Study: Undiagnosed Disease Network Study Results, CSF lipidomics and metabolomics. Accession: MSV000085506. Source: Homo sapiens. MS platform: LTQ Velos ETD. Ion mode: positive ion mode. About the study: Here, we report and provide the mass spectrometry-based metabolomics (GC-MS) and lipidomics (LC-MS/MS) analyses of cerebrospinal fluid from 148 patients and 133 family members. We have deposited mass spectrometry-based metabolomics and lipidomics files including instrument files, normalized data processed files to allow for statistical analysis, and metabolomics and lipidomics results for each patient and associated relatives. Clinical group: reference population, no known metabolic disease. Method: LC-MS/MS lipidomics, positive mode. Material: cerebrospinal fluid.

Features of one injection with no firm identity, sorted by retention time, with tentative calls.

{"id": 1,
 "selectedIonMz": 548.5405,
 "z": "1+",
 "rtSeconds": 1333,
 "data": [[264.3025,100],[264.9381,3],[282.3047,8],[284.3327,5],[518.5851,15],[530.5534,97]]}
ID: Composition C36H70NO2+; not identified further. This scan alone may not settle the call. Much of the strong signal is not assigned to this ion.

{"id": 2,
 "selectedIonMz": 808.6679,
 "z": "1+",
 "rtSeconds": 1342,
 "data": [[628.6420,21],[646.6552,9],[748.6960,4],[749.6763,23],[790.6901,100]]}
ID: Composition C48H90NO8+; not identified further. This scan alone may not settle the call. Much of the strong signal is not assigned to this ion.

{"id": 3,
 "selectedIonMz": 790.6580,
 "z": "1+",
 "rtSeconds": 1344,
 "data": [[262.2563,33],[264.2822,7],[610.6042,100,"C43H78O+•"],[612.5953,10,"C38H78NO4+ (C10H10O3 lost)"],[628.6176,35,"C43H80O2+•"],[790.6682,7]]}
ID: A weak lead: HexCer 42:3;O2, C48H89NO8, [M+H-H2O]+. Estimated probability 0.69.

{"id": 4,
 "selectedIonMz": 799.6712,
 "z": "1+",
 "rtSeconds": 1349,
 "data": [[184.0395,100,"C11H6NO2+"],[781.6687,22]]}
ID: Likely formula C46H91N2O6P ([M+H]+, ion C46H92N2O6P+). This scan alone may not settle the call. Estimated probability 0.74.

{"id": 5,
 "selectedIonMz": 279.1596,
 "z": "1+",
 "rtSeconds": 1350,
 "data": [[149.0239,100,"C8H5O3+ (C8H18O lost)"],[279.1571,11,"precursor"]]}
ID: Likely formula C16H22O4 ([M+H]+, ion C16H23O4+). Class: Benzene and substituted derivatives. Estimated probability 0.88.
Structure candidates for C16H22O4 [M+H]+, most likely first: 16% Diisobutyl phthalate, CC(C)COC(=O)c1ccccc1C(=O)OCC(C)C | 9% Dibutyl phthalate, CCCCOC(=O)c1ccccc1C(=O)OCCCC | 7% Octyl hydrogen phthalate, CCCCCCCCOC(=O)c1ccccc1C(=O)O | 68% other

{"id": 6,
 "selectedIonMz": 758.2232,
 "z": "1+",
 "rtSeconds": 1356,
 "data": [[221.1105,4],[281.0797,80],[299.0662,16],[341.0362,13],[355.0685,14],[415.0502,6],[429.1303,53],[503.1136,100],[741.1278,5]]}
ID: Reads as siloxane background ion. This scan alone may not settle the call. Estimated probability 0.93.

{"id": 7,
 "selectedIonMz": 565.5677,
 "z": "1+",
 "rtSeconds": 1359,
 "data": [[281.2966,26,"C18H37N2+"],[282.2804,98,"C18H36NO+"],[283.2834,4],[299.3072,47,"C18H39N2O+"],[309.3280,27,"C20H41N2+"],[310.3115,100,"C20H40NO+"],[311.3149,5],[327.3384,46,"C20H43N2O+"],[565.5692,4,"precursor"]]}
ID: Likely N-[2-(hexadecanoylamino)ethyl]octadecanamide, CCCCCCCCCCCCCCCCCC(=O)NCCNC(=O)CCCCCCCCCCCCCCC or a close isomer (C36H72N2O2, [M+H]+). Estimated probability 0.73.
Structure candidates for C36H72N2O2 [M+H]+, most likely first: 73% N-[2-(hexadecanoylamino)ethyl]octadecanamide, CCCCCCCCCCCCCCCCCC(=O)NCCNC(=O)CCCCCCCCCCCCCCC | 27% other

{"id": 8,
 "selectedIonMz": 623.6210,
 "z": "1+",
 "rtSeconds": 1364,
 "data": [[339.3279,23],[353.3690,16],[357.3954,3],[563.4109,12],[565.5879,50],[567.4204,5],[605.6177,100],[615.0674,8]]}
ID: Reads as inorganic or metal-containing ion. This scan alone may not settle the call. Estimated probability 0.78.
